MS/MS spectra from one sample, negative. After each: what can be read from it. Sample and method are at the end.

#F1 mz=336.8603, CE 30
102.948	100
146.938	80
Likely inorganic or metal-containing ion. Retention time: 723 s.

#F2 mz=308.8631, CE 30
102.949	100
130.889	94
Likely inorganic or metal-containing ion. This scan alone may not settle the call. Retention time: 726 s.

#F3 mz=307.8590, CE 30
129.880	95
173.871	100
Likely inorganic or metal-containing ion. This scan alone may not settle the call. Retention time: 730 s.

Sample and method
Organism or sample type: Ipomoea batatas
MS platform: Shimadzu LCMS-9030
This injection: extract: 80% methanol; material: leaves; method: reversed-phase C18, negative mode, Shimadzu LCMS-9030 qTOF; strain: Bellevue; chromatography: Reversed phase; Shim pack Velox C18 (100 x 2.1 mm, 2.7 um)
Project: Metabolomic profiles of sweet potato (Ipomoea batatas) cultivars: Insights into biochemical differences
